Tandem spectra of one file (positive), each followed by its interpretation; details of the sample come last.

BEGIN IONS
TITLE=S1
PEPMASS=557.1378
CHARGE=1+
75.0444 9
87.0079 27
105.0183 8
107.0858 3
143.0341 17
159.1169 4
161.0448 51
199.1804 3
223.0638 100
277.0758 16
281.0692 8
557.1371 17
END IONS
Formula candidates: C30H25N2O7S+, score 0.12. Low-mass fragments fit 161.0448 C6H9O5+, 143.0341 C6H7O4+, 105.0183 C3H5O4+, 87.0079 C3H3O3+, 75.0444 C3H7O2+. tR 445 s.

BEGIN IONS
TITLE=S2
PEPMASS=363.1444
109.1013 33 C8H13+
119.0859 31 C9H11+
133.1012 32 C10H13+
143.0704 34 C7H11O3+
149.0232 38 C8H5O3+
161.0962 33 C11H13O+
171.1165 34 C13H15+ (C6H8O7 lost)
187.1118 38 C13H15O+ (C6H8O6 lost)
243.1383 33 C16H19O2+ (C3H4O5 lost)
257.1537 34 C17H21O2+ (C2H2O5 lost)
285.1122 33 C17H17O4+ (C2H6O3 lost)
285.1487 51 C18H21O3+ (CH2O4 lost)
299.1643 40
303.1601 37
317.1751 37
327.1590 43
331.1178 100 C18H19O6+ (CH4O lost)
345.1328 53 C19H21O6+ (H2O lost)
345.1698 69
345.2068 47
346.1722 32
363.1411 53 C19H23O7+ (precursor)
END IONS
Tentative composition C19H23O7+. (p = 0.85). tR 463 s.

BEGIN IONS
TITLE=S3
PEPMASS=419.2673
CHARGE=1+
79.0546 16 C6H7+
81.0701 36 C6H9+
91.0543 17 C7H7+
93.0701 17 C7H9+
95.0857 36 C7H11+
105.0701 18 C8H9+
107.0858 21 C8H11+
109.0649 13 C7H9O+
109.1014 32 C8H13+
119.0857 24 C9H11+
121.1013 16 C9H13+
123.1168 13 C9H15+
131.0856 22 C10H11+
133.1014 21 C10H13+
135.1171 13 C10H15+
142.0266 24 C2H9NO4P+
145.1013 23 C11H13+
149.0237 25
159.1172 17 C12H15+
243.2110 13 C18H27+ (C2H13N2O5P lost)
260.2377 100 C18H30N+ (C2H10NO5P lost)
278.2483 28 C18H32NO+ (C2H8NO4P lost)
END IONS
Likely formula C20H39N2O5P ([M+H]+, ion C20H40N2O5P+). Class: Organic phosphoric acids and derivatives. (p = 0.86). tR 474 s.
Chance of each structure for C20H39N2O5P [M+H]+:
CCCCCCCC=CC=CCCC=CC(O)C(N)COP(=O)(O)OCCN (in silico), p=18%
none of these, p=82%

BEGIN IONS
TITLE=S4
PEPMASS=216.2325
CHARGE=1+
83.0858 12 C6H11+ (C7H19NO lost)
97.1015 9 C7H13+ (C6H17NO lost)
198.2219 100 C13H28N+ (H2O lost)
216.2320 9 C13H30NO+ (precursor)
END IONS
A weak lead: SPB 13:0;O, C13H29NO, [M+H]+. (p = 0.59). tR 480 s.

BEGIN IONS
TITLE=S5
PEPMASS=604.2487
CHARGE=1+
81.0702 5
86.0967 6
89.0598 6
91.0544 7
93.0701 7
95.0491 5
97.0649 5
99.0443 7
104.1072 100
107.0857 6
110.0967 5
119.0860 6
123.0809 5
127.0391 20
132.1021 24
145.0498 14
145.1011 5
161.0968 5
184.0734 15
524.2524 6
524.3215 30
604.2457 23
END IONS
Low-mass fragments fit 145.1011 C11H13+, 145.0498 C6H9O4+, 132.1021 C6H14NO2+, 127.0391 C6H7O3+, 123.0809 C8H11O+, 119.0860 C9H11+, 110.0967 C7H12N+, 107.0857 C8H11+, 104.1072 C5H14NO+, 99.0443 C5H7O2+, 97.0649 C6H9O+, 95.0491 C6H7O+, 93.0701 C7H9+, 91.0544 C7H7+, 89.0598 C4H9O2+, 86.0967 C5H12N+. tR 482 s.

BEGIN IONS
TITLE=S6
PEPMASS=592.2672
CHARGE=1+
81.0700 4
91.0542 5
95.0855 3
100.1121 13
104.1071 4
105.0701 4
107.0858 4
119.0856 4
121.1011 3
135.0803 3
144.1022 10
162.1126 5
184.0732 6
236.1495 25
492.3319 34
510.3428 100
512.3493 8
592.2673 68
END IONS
Low-mass fragments fit 144.1022 C7H14NO2+, 100.1121 C6H14N+. tR 485 s.

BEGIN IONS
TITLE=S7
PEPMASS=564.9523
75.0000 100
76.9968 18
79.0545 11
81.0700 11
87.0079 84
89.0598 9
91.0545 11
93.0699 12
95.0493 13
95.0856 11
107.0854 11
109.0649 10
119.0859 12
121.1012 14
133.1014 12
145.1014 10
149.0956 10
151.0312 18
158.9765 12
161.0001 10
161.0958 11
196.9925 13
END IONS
Low-mass fragments fit 161.0958 C11H13O+, 145.1014 C11H13+, 133.1014 C10H13+, 121.1012 C9H13+, 119.0859 C9H11+, 109.0649 C7H9O+, 107.0854 C8H11+, 95.0856 C7H11+, 95.0493 C6H7O+, 93.0699 C7H9+, 91.0545 C7H7+, 89.0598 C4H9O2+, 87.0079 C3H3O3+, 81.0700 C6H9+, 79.0545 C6H7+. tR 485 s.

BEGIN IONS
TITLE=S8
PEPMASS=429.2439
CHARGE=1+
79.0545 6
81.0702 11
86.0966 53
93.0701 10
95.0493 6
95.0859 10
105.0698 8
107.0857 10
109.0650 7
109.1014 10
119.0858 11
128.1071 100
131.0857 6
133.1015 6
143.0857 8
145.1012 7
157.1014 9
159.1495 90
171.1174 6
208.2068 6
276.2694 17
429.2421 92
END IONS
Formula candidates: C17H37N2O10+, score 0.23. Low-mass fragments fit 171.1174 C13H15+, 159.1495 C8H19N2O+, 157.1014 C12H13+, 145.1012 C11H13+, 143.0857 C11H11+, 133.1015 C10H13+, 131.0857 C10H11+, 128.1071 C7H14NO+, 119.0858 C9H11+, 109.1014 C8H13+, 109.0650 C7H9O+, 107.0857 C8H11+, 105.0698 C8H9+, 95.0859 C7H11+, 95.0493 C6H7O+, 93.0701 C7H9+, 86.0966 C5H12N+, 81.0702 C6H9+, 79.0545 C6H7+. tR 540 s.

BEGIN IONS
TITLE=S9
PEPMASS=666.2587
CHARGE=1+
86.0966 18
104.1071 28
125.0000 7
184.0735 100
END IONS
Formula candidates: C26H45NNaO17+, score 0.30; C28H44NO17+, score 0.13. Low-mass fragments fit 104.1071 C5H14NO+, 86.0966 C5H12N+. tR 550 s.

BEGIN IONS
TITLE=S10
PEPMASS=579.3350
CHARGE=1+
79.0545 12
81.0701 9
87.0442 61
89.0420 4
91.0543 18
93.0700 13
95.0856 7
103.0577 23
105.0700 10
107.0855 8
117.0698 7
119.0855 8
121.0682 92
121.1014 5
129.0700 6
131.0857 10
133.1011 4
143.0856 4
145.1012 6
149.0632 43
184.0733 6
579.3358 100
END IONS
Formula candidates: C32H51O7S+, score 0.83. Under C32H51O7S+: main product ions: 149.0632 C6H13O2S+, 145.1012 C11H13+, 143.0856 C11H11+, 133.1011 C10H13+, 131.0857 C10H11+, 129.0700 C10H9+, 121.1014 C9H13+, 121.0682 C5H13OS+, 119.0855 C9H11+, 117.0698 C9H9+, 107.0855 C8H11+, 105.0700 C8H9+, 103.0577 C5H11S+, 95.0856 C7H11+, 93.0700 C7H9+, 91.0543 C7H7+, 89.0420 C4H9S+, 87.0442 C4H7O2+, 81.0701 C6H9+, 79.0545 C6H7+. tR 582 s.

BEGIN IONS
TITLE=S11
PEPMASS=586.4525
80.0498 27
82.0654 48
85.1014 27 C6H13+
87.0442 8 C4H7O2+
89.0598 100 C4H9O2+
93.0699 8 C7H9+
97.0649 81 C6H9O+
129.0699 12 C10H9+
131.1070 11 C7H15O2+
132.0811 15
133.0870 40 C6H13O3+
145.1012 8 C11H13+
149.0961 10 C10H13O+
155.0856 9 C12H11+
167.1063 8 C10H15O2+
177.1123 9 C8H17O4+
194.1177 16 C11H16NO2+
208.0890 57
229.2169 9 C14H29O2+
542.2780 9
550.3064 9
568.3196 74
END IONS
Tentative composition C29H64NO10+. (p = 0.89). tR 621 s.

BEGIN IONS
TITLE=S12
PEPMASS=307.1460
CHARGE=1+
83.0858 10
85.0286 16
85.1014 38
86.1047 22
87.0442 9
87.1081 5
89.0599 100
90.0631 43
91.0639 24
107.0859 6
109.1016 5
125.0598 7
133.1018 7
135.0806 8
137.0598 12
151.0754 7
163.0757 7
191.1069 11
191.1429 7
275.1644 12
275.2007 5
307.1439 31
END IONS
Low-mass fragments fit 151.0754 C9H11O2+, 137.0598 C8H9O2+, 135.0806 C9H11O+, 133.1018 C10H13+, 125.0598 C7H9O2+, 109.1016 C8H13+, 107.0859 C8H11+, 89.0599 C4H9O2+, 87.0442 C4H7O2+, 85.1014 C6H13+, 85.0286 C4H5O2+, 83.0858 C6H11+. tR 627 s.

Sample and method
Source given for the study: Ocean Environmental Samples
Instrument: Q Exactive
Study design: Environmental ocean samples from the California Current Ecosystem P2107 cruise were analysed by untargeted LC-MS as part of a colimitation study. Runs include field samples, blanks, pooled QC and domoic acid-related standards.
Run details: method: Q Exactive
Title: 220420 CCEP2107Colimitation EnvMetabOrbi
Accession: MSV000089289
